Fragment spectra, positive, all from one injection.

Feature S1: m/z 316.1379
++++ >50% at m/z 196.094,316.139 [C12H23NNaO7+ precursor].
+++ 20-50% at m/z 143.031 [C4H8NaO4+].
++ 5-20% at m/z 135.004,137.103,182.039 [C6H9NNaO4+],196.035,197.103,199.110,210.992,214.092 [C6H16NO7+],225.087,227.016,235.993,237.120,241.959,254.125 [C9H20NO7+ loss of C3H3Na],255.160,257.068,269.014.
+ <5% at m/z 158.933,219.832.
Result: C12H23NNaO7+; most likely C12H23NO7 as [M+Na]+. No structure assigned. Class: Carboxylic acids and derivatives. This scan alone may not settle the call. (p = 0.87). It comes off at 0.6 min.
Candidates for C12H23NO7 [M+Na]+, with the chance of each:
CCC(C)C(NC(C=O)C(O)C(O)C(O)CO)C(=O)O (in silico), p=11%
CC(C)CC(NC(C=O)C(O)C(O)C(O)CO)C(=O)O, p=11%
other, p=78%

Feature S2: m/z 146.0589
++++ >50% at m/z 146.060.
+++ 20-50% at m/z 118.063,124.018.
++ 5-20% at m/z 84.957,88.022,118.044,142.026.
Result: Composition C9H8NO+; not identified further. This scan alone may not settle the call. It comes off at 1.4 min.

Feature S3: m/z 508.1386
++++ >50% at m/z 151.099,198.059.
++ 5-20% at m/z 82.888,135.055 [C7H7N2O+],136.073,165.013 [C3H5N2O6+],168.092,169.102,175.086 [C10H11N2O+],180.047 [C9H10NOS+],181.049 [C9H9O4+],200.056,311.085,390.978,452.037,508.141 [C22H26N3O9S+ precursor].
+ <5% at m/z 137.075,152.098,194.999,198.253,338.940,476.906.
Result: Tentative composition C22H26N3O9S+. (p = 0.54). It comes off at 2.1 min.
Candidates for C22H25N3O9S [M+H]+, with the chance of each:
COc1c(C)cnc(CS(=O)c2nc3ccc(OC4OC(C(=O)O)C(O)C(O)C4O)cc3[nH]2)c1C (in silico), p=14%
other, p=86%

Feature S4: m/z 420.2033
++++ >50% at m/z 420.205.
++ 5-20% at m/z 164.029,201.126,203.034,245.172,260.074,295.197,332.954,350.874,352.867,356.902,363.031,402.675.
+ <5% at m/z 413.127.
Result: Tentative composition C22H30NO7+. This scan alone may not settle the call. It comes off at 2.2 min.

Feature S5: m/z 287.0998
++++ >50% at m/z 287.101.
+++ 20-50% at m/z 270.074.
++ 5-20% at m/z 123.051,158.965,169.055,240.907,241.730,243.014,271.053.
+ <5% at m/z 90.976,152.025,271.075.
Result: Tentatively Phenylacetylglutamine, NC(=O)CCC(NC(=O)Cc1ccccc1)C(=O)O (C13H16N2O4, [M+Na]+). It comes off at 2.2 min.

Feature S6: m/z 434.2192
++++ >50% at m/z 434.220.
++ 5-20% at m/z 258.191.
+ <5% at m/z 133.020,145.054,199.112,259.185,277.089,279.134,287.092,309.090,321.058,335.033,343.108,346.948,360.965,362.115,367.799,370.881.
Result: Composition C23H32NO7+; not identified further. This scan alone may not settle the call. It comes off at 2.2 min.

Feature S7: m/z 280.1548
++++ >50% at m/z 280.156 [C15H22NO4+ precursor].
+++ 20-50% at m/z 85.028 [C4H5O2+].
++ 5-20% at m/z 142.072,144.101 [C7H14NO2+],221.037,222.059,226.034.
Result: Tentative composition C15H22NO4+. (p = 0.72). It comes off at 2.3 min.

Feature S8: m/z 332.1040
++++ >50% at m/z 198.059 [C9H12NO2S+].
+++ 20-50% at m/z 136.072 [C3H10N3O3+],137.078,151.099,180.045.
++ 5-20% at m/z 150.090 [C9H12NO+],166.036,168.029,181.043 [C8H9N2OS+],199.058 [C13H11S+],204.993,218.113,221.094,255.027,273.064,315.157,330.180,332.100.
Result: Tentatively COc1c(C)cnc(CS(=O)c2nc3ccc(O)cc3[nH]2)c1C (C16H17N3O3S, [M+H]+). Class: Benzimidazoles. (p = 0.68). It comes off at 2.4 min.
Candidates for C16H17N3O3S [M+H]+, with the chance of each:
COc1c(C)cnc(CS(=O)c2nc3ccc(O)cc3[nH]2)c1C, p=68%
COc1c(C)cnc(CS(=O)c2nc3c([nH]2)C=CCC3=O)c1C, p=3%
other, p=29%

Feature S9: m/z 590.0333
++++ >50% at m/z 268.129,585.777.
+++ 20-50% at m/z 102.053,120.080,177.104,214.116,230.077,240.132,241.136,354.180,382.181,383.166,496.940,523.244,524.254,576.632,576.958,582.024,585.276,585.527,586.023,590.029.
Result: Small ions: 102.053 C4H8NO2+. No formula scored well. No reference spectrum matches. It comes off at 2.5 min.

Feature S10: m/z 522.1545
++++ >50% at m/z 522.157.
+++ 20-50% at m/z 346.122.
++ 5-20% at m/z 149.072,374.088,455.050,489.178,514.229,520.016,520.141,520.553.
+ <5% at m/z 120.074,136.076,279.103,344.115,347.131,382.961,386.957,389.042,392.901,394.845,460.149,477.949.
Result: Losses from the precursor: C6H8O6 to 346.122. Ranked ion formulas (unconfirmed): C23H28N3O9S+ 0.11. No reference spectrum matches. It comes off at 2.5 min.

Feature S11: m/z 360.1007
++++ >50% at m/z 358.086,360.100 [C17H18N3O4S+ precursor].
++ 5-20% at m/z 149.070 [C8H9N2O+],180.034,180.066,181.074 [C12H9N2+],212.036 [C9H10NO3S+],283.134,327.117.
+ <5% at m/z 86.094,155.114,227.128,228.864,241.093 [C14H13N2O2+],280.075,281.094,285.101 [C16H17N2OS+ loss of CHNO3],297.059,299.095,312.907,325.111,329.121.
Result: Tentatively Omeprazole sulfide 5-carboxylic acid, COc1ccc2nc(SCc3ncc(C(=O)O)c(OC)c3C)[nH]c2c1 (C17H17N3O4S, [M+H]+). Class: Benzimidazoles. (p = 0.60). It comes off at 2.6 min.
Candidates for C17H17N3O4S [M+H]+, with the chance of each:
Omeprazole sulfide 5-carboxylic acid, COc1ccc2nc(SCc3ncc(C(=O)O)c(OC)c3C)[nH]c2c1, p=60%
COC(=O)c1cnc(CSc2nc3ccc(OC)cc3[nH]2)cc1OC (in silico), p=5%
COC(=O)c1c[nH]c(CSc2nc3ccc(OC)cc3[nH]2)c(C)c1=O (in silico), p=3%
other, p=32%

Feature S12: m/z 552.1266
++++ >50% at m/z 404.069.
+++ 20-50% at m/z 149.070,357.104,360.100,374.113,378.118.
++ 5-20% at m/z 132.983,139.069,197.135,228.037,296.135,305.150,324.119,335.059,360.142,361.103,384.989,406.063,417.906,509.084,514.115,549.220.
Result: Losses from the precursor: C6H10O4 to 406.063. No formula scored well. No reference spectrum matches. It comes off at 2.7 min.

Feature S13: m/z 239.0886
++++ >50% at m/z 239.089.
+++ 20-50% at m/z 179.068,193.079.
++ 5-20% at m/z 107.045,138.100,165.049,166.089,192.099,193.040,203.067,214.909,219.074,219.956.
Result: Tentative composition C12H15O5+. This scan alone may not settle the call. It comes off at 2.7 min.

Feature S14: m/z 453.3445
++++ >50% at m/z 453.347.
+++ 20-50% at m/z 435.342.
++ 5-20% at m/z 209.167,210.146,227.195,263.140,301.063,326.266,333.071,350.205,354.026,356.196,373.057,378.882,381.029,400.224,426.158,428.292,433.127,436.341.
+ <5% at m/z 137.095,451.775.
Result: Composition C24H45N4O4+; not identified further. This scan alone may not settle the call. It comes off at 2.7 min.

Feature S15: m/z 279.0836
++++ >50% at m/z 279.085 [C12H16NaO6+ precursor].
+++ 20-50% at m/z 261.073 [C12H14NaO5+ loss of H2O].
+ <5% at m/z 131.053,174.973,190.087,192.032,193.086 [C11H13O3+ loss of CH3NaO3],195.070,217.078,219.979,234.053,234.113,235.018 [C9H8NaO6+ loss of C3H8],235.097,243.061,260.031,261.023,262.045,262.081,276.050.
Result: Tentative composition C12H16NaO6+. (p = 0.55). It comes off at 2.7 min.

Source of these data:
Organism: Homo sapiens
Mass spectrometer: maXis
Preparation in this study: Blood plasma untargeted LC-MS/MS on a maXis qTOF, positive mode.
Material: blood plasma
Method: LC-MS/MS positive mode maXis
Treatment: probe drugs (omeprazole, dextromethorphan, caffeine, midazolam)
Clinical group: after antibiotics
Time: 240 min after dosing
Dataset: INN - Drug Metabolism Blood
Tags: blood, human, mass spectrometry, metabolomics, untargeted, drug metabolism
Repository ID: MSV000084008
